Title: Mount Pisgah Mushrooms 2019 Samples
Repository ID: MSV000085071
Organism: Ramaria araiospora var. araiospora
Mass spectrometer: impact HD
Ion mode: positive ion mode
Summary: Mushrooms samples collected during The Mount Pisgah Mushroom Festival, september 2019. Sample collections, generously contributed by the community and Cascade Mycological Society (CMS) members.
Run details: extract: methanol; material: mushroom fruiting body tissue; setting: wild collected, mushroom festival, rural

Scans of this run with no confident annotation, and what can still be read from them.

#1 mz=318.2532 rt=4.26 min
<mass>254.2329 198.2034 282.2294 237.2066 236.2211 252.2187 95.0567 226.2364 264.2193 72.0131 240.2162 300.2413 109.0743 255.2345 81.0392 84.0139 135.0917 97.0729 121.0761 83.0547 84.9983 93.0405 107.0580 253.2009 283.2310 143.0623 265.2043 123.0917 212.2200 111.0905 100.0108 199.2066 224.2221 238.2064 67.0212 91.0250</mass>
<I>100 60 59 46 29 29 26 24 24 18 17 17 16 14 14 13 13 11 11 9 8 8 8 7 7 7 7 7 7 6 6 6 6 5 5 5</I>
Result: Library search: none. No formula scored well. Precursor loses H2O to 300.2413. By mass alone: 135.0917 C8H11N2+, 123.0917 C7H11N2+, 121.0761 C7H9N2+.

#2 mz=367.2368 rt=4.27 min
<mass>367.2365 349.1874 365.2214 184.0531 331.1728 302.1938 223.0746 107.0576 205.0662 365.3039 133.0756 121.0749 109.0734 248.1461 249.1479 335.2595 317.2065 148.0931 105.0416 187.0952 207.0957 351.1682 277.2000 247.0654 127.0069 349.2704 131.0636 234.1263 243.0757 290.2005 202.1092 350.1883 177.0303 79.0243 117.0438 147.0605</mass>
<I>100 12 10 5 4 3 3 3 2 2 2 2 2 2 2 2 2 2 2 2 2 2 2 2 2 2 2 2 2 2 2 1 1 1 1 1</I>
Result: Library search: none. No formula scored well. By mass alone: 133.0756 C8H9N2+.

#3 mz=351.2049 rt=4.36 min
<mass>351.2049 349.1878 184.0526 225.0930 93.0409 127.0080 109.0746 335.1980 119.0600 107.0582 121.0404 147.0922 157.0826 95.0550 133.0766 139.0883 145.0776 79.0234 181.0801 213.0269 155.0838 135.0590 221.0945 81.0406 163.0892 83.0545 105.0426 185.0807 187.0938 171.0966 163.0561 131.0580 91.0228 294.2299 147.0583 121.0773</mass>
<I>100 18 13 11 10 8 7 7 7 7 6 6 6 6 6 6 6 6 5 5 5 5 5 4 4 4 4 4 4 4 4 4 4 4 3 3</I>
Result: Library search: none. No formula scored well. By mass alone: 147.0922 C9H11N2+, 119.0600 C7H7N2+.

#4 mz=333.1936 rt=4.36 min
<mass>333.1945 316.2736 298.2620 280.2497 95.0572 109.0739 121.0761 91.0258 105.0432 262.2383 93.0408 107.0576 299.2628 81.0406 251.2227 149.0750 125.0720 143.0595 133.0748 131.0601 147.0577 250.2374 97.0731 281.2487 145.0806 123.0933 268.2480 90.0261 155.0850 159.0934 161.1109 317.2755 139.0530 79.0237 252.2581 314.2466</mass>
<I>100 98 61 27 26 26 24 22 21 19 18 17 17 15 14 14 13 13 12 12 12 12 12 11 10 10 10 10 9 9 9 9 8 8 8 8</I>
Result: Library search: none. No formula scored well. By mass alone: 155.0850 C12H11+, 131.0601 C8H7N2+, 121.0761 C7H9N2+.

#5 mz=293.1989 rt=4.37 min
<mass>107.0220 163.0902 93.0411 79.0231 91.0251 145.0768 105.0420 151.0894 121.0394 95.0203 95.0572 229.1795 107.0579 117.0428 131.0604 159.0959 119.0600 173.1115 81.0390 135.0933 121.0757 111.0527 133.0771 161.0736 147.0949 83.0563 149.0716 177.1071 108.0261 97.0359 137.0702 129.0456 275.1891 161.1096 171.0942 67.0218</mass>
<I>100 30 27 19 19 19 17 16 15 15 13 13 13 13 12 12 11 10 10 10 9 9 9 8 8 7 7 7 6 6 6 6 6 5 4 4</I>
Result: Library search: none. No formula scored well. By mass alone: 131.0604 C8H7N2+, 121.0757 C7H9N2+, 119.0600 C7H7N2+.

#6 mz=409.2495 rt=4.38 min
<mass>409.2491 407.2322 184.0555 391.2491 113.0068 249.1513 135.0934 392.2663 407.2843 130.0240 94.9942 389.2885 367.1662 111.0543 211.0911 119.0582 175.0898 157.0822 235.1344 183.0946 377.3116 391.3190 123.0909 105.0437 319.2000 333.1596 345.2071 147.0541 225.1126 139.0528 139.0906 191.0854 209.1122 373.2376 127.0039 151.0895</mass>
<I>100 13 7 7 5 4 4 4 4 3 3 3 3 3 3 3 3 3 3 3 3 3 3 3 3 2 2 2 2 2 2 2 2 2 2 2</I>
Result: Tentative composition C25H33N2O3+. This scan alone may not settle the call.

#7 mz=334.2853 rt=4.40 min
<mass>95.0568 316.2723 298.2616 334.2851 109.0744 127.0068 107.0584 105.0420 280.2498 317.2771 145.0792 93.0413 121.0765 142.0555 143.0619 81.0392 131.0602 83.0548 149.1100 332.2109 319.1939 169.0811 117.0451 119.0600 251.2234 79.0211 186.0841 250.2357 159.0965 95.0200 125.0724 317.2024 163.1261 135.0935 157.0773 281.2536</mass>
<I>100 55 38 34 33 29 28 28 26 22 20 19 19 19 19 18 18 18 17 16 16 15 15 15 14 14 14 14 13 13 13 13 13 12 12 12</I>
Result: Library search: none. No formula scored well. By mass alone: 131.0602 C8H7N2+, 121.0765 C7H9N2+, 119.0600 C7H7N2+, 117.0451 C7H5N2+.

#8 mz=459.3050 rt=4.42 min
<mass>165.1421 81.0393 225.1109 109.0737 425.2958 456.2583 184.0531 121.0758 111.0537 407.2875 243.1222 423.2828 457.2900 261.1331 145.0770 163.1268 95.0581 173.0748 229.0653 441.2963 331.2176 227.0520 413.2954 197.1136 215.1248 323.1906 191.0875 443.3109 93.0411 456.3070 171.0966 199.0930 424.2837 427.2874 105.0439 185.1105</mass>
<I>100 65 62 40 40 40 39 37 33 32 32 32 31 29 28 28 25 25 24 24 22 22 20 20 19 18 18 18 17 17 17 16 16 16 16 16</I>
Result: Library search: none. No formula scored well. Precursor loses 2 H2O to 423.2828. By mass alone: 121.0758 C7H9N2+, 105.0439 C6H5N2+.
